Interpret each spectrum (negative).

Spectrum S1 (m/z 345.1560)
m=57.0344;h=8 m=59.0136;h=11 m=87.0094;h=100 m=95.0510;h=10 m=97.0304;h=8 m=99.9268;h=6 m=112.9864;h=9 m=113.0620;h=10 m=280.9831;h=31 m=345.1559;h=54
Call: Best ion formula, uncertain: C16H25O8-. This spectrum alone may not be enough to confirm it. Confidence 0.67. RT 239 s. CE 30.
Peaks: 57.0344: C3H5O- | 59.0136: C2H3O2- | 87.0094: C3H3O3- | 95.0510: C6H7O- | 97.0304: C5H5O2- | 345.1559: precursor

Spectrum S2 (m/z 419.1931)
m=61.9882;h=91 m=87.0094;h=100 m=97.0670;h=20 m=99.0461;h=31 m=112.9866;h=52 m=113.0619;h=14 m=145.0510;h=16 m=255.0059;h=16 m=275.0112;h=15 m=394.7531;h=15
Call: Likely magnesium adduct ion: MgC18H34NO6Cl-. Confidence 0.55. RT 220 s. CE 30.

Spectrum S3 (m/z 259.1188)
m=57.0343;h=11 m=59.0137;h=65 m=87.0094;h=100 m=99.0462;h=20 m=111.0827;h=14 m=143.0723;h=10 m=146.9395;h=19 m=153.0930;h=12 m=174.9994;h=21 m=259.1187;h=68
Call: Best ion formula, uncertain: C12H19O6-. Confidence 0.82. RT 241 s. CE 30.
Peaks: 57.0343: C3H5O- | 59.0137: C2H3O2- | 87.0094: C3H3O3- | 99.0462: C5H7O2- | 143.0723: C7H11O3- | 153.0930: C9H13O2- | 259.1187: precursor

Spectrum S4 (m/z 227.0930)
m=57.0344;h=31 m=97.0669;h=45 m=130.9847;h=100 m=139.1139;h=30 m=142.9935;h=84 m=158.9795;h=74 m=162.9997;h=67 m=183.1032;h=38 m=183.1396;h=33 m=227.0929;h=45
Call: Best ion formula, uncertain: C11H15O5-. Another ion of the same compound would help confirm this. Much of the strong signal is not assigned to this ion. The spectrum may be mixed. RT 220 s. CE 30.

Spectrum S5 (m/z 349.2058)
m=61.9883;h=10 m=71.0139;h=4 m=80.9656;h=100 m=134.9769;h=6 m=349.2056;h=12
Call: Tentatively 3-oxo-3-tetradecoxypropane-1-sulfonic acid, CCCCCCCCCCCCCCOC(=O)CCS(=O)(=O)O or a related isomer (C17H34O5S, [M-H]-). Confidence 0.52. RT 241 s. CE 30.
Peaks: 71.0139: C3H3O2- | 80.9656: HO3S- | 349.2056: precursor
Structure candidates for C17H34O5S [M-H]-, most likely first: 3-oxo-3-tetradecoxypropane-1-sulfonic acid, CCCCCCCCCCCCCCOC(=O)CCS(=O)(=O)O 52% | other 48%

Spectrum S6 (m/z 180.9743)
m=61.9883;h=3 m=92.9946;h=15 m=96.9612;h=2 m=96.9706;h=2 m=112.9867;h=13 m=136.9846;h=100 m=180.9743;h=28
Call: Likely inorganic or metal-containing ion. Confidence 0.80. RT 220 s. CE 30.

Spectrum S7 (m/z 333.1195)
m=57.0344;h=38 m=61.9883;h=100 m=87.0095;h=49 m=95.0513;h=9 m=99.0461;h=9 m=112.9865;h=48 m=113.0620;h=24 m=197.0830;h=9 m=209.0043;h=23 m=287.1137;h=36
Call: Best ion formula, uncertain: C14H21O9-. Another ion of the same compound would help confirm this. The spectrum may be mixed. RT 242 s. CE 30.

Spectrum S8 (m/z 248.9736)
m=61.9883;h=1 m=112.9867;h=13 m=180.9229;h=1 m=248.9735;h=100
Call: Likely inorganic or metal-containing ion. A better scan would help confirm this. Confidence 0.78. RT 229 s. CE 30.

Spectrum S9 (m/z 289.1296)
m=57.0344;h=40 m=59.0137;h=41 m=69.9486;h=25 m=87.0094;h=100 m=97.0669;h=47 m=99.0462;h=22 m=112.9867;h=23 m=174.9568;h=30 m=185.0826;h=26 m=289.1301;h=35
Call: Best ion formula, uncertain: C13H21O7-. Confidence 0.72. RT 225 s. CE 30.
Peaks: 57.0344: C3H5O- | 59.0137: C2H3O2- | 87.0094: C3H3O3- | 97.0669: C6H9O- | 99.0462: C5H7O2- | 185.0826: C9H13O4- | 289.1301: precursor

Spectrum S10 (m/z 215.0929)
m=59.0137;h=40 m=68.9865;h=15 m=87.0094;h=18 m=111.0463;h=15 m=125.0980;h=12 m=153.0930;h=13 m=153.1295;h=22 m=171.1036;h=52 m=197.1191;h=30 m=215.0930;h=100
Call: Best ion formula, uncertain: C10H15O5-. Confidence 0.84. The spectrum may be mixed. RT 237 s. CE 30.
Peaks: 59.0137: C2H3O2- | 87.0094: C3H3O3- | 125.0980: C8H13O- loss of C2H2O4 | 153.0930: C9H13O2- loss of CH2O3 | 171.1036: C9H15O3- loss of CO2 | 215.0930: precursor

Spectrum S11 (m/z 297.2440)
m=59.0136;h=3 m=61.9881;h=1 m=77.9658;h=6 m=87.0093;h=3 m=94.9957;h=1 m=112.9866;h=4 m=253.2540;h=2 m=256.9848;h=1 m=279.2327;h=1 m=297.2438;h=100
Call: Ion formula C18H33O3-; adduct and structure open. RT 241 s. CE 30.

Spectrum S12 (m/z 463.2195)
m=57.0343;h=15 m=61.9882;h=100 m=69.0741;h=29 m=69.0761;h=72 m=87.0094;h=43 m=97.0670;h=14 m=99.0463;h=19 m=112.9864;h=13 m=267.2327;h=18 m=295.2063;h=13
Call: Low-mass fragments fit 87.0094 C3H3O3-, 57.0343 C3H5O-. No formula scored well. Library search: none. RT 229 s. CE 30.

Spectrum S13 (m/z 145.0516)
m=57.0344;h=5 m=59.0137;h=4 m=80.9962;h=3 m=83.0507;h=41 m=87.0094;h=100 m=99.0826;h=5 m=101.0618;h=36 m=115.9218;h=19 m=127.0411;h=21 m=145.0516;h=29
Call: Best ion formula, uncertain: C6H9O4-. Confidence 0.90. RT 239 s. CE 30.
Peaks: 57.0344: C3H5O- loss of C3H4O3 | 83.0507: C5H7O- loss of CH2O3 | 87.0094: C3H3O3- loss of C3H6O | 101.0618: C5H9O2- loss of CO2 | 127.0411: C6H7O3- loss of H2O | 145.0516: precursor

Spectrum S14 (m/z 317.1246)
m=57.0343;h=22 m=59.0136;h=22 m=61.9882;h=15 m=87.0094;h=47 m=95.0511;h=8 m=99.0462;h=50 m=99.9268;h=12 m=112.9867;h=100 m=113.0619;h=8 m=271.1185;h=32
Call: Best ion formula, uncertain: C14H21O8-. Another ion of the same compound would help confirm this. Confidence 0.68. RT 237 s. CE 30.
Peaks: 57.0343: C3H5O- | 59.0136: C2H3O2- | 87.0094: C3H3O3- | 95.0511: C6H7O- | 99.0462: C5H7O2- | 113.0619: C6H9O2- | 271.1185: C13H19O6- loss of CH2O2

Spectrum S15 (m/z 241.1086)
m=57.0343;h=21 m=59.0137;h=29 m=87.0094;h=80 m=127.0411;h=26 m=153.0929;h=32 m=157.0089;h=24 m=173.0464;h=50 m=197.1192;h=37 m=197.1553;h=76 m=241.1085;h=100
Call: Best ion formula, uncertain: C12H17O5-. Another ion of the same compound would help confirm this. Confidence 0.79. The spectrum may be mixed. RT 242 s. CE 30.
Peaks: 57.0343: C3H5O- | 59.0137: C2H3O2- | 87.0094: C3H3O3- | 127.0411: C6H7O3- | 153.0929: C9H13O2- loss of C3H4O3 | 173.0464: C7H9O5- loss of C5H8 | 197.1192: C11H17O3- loss of CO2 | 241.1085: precursor

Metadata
Organism: Homo sapiens
Acquired on: Thermo Q Exactive Orbitrap
Strain: MiaPaCa-2
Extract: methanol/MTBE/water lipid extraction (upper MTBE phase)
Material: pancreatic cancer cells
This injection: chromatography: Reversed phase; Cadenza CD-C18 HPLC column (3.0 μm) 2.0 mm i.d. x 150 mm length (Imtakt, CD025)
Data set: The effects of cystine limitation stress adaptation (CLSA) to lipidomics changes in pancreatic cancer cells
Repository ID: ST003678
